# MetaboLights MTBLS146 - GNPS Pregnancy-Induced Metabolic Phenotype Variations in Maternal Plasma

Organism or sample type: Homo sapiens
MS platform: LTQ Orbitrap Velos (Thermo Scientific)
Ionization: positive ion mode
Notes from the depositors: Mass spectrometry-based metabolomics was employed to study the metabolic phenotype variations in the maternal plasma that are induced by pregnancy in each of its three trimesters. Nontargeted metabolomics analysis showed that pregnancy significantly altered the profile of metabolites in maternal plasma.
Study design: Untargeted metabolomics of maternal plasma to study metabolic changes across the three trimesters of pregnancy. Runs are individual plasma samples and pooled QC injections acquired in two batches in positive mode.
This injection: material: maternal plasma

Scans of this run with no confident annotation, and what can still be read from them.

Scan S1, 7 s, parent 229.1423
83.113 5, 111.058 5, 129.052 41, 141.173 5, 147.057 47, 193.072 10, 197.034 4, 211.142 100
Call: Ion formula probably C12H21O4+. This scan alone may not settle the call. Some main peaks are unassigned, so the spectrum may be mixed.

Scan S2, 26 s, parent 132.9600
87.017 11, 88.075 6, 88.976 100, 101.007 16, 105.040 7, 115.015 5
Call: Reads as inorganic or metal-containing ion. This scan alone may not settle the call.

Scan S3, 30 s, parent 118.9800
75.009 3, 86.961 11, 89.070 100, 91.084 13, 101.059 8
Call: Reads as inorganic or metal-containing ion. This scan alone may not settle the call.

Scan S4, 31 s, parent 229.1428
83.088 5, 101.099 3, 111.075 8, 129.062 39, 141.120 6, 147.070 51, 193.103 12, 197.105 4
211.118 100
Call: Ion formula probably C12H21O4+. This scan alone may not settle the call. Some main peaks are unassigned, so the spectrum may be mixed.

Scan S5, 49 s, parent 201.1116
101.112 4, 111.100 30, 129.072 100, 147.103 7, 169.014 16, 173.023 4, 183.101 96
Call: Ion formula probably C10H17O4+. This scan alone may not settle the call. Some main peaks are unassigned, so the spectrum may be mixed.

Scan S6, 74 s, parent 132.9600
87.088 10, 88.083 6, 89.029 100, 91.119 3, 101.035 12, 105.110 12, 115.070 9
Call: Reads as inorganic or metal-containing ion. This scan alone may not settle the call.

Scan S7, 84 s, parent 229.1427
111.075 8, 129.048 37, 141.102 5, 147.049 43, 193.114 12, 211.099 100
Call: Ion formula probably C12H21O4+. This scan alone may not settle the call. Some main peaks are unassigned, so the spectrum may be mixed.

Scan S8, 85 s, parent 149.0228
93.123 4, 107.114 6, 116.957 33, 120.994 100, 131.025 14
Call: Ion formula probably C8H5O3+. This scan alone may not settle the call. Some main peaks are unassigned, so the spectrum may be mixed.

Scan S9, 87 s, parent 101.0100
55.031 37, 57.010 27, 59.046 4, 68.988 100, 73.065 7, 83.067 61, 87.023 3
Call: Reads as inorganic or metal-containing ion. This scan alone may not settle the call.

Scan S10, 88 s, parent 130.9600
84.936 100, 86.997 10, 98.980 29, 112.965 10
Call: Reads as inorganic or metal-containing ion.

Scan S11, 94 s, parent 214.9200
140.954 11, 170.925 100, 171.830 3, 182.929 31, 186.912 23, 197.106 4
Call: Reads as inorganic or metal-containing ion.

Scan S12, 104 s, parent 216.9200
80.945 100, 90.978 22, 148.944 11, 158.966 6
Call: Reads as inorganic or metal-containing ion.

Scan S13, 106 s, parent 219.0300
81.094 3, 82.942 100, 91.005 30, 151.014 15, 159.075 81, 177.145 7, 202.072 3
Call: Reads as inorganic or metal-containing ion. This scan alone may not settle the call.

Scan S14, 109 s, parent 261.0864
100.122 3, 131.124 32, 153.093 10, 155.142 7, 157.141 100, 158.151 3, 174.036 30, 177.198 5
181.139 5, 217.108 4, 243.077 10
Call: The ion is C8H18N2NaO4S+. This scan alone may not settle the call. Some main peaks are unassigned, so the spectrum may be mixed.

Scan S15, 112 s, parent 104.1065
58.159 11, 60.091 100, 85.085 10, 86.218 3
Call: Ion formula probably C5H14NO+. This scan alone may not settle the call. Some main peaks are unassigned, so the spectrum may be mixed.

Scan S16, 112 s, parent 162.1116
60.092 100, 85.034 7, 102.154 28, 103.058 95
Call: Ion formula probably C7H16NO3+. This scan alone may not settle the call. Some main peaks are unassigned, so the spectrum may be mixed.

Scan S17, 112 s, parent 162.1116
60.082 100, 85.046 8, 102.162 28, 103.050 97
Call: Ion formula probably C7H16NO3+. Some main peaks are unassigned, so the spectrum may be mixed.

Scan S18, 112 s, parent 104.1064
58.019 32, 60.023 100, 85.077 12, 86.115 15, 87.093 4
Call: Ion formula probably C5H14NO+. This scan alone may not settle the call. Some main peaks are unassigned, so the spectrum may be mixed.

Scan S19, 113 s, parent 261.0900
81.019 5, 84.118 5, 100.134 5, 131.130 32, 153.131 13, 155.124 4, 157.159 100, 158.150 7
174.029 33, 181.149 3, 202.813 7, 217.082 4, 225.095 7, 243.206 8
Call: The ion is C8H18N2NaO4S+. This scan alone may not settle the call. Some main peaks are unassigned, so the spectrum may be mixed.

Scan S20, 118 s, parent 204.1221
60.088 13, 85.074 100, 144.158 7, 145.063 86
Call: The ion is C9H18NO4+. This scan alone may not settle the call.

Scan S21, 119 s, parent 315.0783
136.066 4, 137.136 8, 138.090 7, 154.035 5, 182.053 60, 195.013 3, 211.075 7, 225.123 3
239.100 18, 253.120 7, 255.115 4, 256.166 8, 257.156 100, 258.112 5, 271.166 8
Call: The ion is C10H16N2NaO8+. This scan alone may not settle the call. Some main peaks are unassigned, so the spectrum may be mixed.

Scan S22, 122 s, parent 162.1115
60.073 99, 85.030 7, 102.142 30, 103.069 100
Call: Ion formula probably C7H16NO3+. This scan alone may not settle the call. Some main peaks are unassigned, so the spectrum may be mixed.

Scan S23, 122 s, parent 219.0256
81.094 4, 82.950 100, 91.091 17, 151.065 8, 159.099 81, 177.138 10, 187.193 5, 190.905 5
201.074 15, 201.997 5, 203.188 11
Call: Reads as inorganic or metal-containing ion. This scan alone may not settle the call.

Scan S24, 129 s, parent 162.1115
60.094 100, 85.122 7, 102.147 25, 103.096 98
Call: Ion formula probably C7H16NO3+. This scan alone may not settle the call. Some main peaks are unassigned, so the spectrum may be mixed.

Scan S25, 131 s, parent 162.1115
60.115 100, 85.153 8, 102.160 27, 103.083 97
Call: Ion formula probably C7H16NO3+. This scan alone may not settle the call. Some main peaks are unassigned, so the spectrum may be mixed.
